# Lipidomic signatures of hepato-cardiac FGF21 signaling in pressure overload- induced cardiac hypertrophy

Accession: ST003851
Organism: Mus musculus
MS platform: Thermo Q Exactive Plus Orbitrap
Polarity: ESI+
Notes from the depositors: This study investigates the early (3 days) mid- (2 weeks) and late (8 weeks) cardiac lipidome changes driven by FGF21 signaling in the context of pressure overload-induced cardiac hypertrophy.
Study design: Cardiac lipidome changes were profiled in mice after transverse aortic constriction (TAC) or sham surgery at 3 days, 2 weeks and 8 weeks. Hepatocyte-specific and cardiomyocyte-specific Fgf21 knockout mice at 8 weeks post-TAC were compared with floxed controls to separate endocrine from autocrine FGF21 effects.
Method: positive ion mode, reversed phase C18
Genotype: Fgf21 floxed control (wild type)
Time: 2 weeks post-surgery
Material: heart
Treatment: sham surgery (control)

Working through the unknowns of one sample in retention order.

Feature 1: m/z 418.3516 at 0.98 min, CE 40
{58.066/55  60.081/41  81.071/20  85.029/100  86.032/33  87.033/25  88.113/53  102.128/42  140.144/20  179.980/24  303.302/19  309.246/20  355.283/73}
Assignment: Small ions: 140.144 C9H18N+, 102.128 C6H16N+, 88.113 C5H14N+, 85.029 C4H5O2+, 81.071 C6H9+, 60.081 C3H10N+, 58.066 C3H8N+. Possible markers: 85.029 (the acylcarnitine marker).

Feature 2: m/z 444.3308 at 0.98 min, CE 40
{53.039/3  55.055/3  57.071/42[C4H9+ from *C(C)(C)C]  88.113/4  89.060/43  91.055/6[C7H7+]  93.070/11[C7H9+]  98.985/3  107.086/2  119.049/2  119.086/2  121.065/41[C8H9O+]  133.086/25  147.080/8[C10H11O+]  150.067/3  165.091/15[C10H13O2+]  177.112/3  199.072/11  209.116/7  227.127/3  233.189/10  271.154/2  277.216/10  299.161/15  315.179/100[C16H27O6+ from *c1ccc(OCCOCCOCCOCCOCCO)cc1]  321.241/3  399.248/10  427.304/37  444.328/2[precursor]}
Assignment: Likely CC(C)(C)CC(C)(C)c1ccc(OCCOCCOCCOCCOCCO)cc1 (C24H42O6, [M+NH4]+). Class: Benzene and substituted derivatives. (p = 0.76) The spectrum may be mixed.
Ranked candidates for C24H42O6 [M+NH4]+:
- 0.76 CC(C)(C)CC(C)(C)c1ccc(OCCOCCOCCOCCOCCO)cc1
- 0.24 not listed

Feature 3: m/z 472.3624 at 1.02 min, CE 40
{51.024/4[C4H3+]  53.039/5[C4H5+]  55.055/6[C4H7+]  57.034/4[C3H5O+]  60.082/28[C3H10N+]  67.055/25[C5H7+]  74.097/7[C4H12N+]  79.055/18[C6H7+]  81.070/16[C6H9+]  85.029/100[C4H5O2+]  88.112/12[C5H14N+]  89.060/4  91.055/26[C7H7+]  93.070/18[C7H9+]  95.086/9[C7H11+]  102.128/7[C6H16N+]  105.070/11[C8H9+]  107.085/10[C8H11+]  119.085/9[C9H11+]  121.101/8[C9H13+]  131.085/6[C10H11+]  145.101/7[C11H13+]  200.788/4  273.793/5  315.181/5[C16H27O6+]  334.027/4  451.858/5}
Assignment: Tentatively the lipid CAR 19:1;O2 (C26H49NO6, [M+H]+). (p = 0.87) The spectrum may be mixed.

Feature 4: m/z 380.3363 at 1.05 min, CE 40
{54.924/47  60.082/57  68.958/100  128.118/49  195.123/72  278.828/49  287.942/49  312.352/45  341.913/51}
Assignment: Tentative composition C20H46NO5+. Some main peaks are unassigned, so the spectrum may be mixed.

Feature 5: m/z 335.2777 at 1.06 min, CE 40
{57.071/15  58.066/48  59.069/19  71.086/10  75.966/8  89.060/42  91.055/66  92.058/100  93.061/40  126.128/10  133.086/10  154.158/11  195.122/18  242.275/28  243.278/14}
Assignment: Tentative composition C18H39O5+. The call may need more than this one scan.

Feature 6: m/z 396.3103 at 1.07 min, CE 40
{53.024/13  60.082/21[C3H10N+]  62.059/12  71.086/23[C5H11+]  84.082/22[C5H10N+]  85.029/53[C4H5O2+]  89.060/35  202.105/18  239.148/32  290.010/17  314.232/100[C17H32NO4+ loss of C6H10]}
Assignment: Tentative composition C23H42NO4+. Class: Fatty Acyls. (p = 0.74)

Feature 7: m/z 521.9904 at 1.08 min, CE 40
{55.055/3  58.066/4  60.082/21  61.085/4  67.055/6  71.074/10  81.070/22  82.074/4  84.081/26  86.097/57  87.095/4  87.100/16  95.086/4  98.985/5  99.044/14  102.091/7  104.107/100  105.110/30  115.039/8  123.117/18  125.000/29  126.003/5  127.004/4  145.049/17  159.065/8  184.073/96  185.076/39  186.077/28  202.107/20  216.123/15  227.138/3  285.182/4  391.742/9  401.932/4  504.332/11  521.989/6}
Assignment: Small ions: 123.117 C9H15+, 115.039 C5H7O3+, 104.107 C5H14NO+, 86.097 C5H12N+, 84.081 C5H10N+, 81.070 C6H9+, 67.055 C5H7+, 60.082 C3H10N+. Possible markers: 104.107 (choline), 84.081 (lysine or pipecolate immonium). The spectrum may be mixed.

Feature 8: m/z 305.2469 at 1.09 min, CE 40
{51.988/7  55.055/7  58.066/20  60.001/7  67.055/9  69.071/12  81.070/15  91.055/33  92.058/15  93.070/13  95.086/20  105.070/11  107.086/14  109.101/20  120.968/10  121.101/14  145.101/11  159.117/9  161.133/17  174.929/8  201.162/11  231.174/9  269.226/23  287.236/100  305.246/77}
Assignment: Precursor loses 2 H2O to 269.226. Small ions: 161.133 C12H17+, 159.117 C12H15+, 145.101 C11H13+, 121.101 C9H13+, 109.101 C8H13+, 107.086 C8H11+, 105.070 C8H9+, 95.086 C7H11+, 93.070 C7H9+, 91.055 C7H7+, 81.070 C6H9+, 69.071 C5H9+, 67.055 C5H7+, 58.066 C3H8N+, 55.055 C4H7+. Possible markers: 91.055 (benzyl or tropylium).
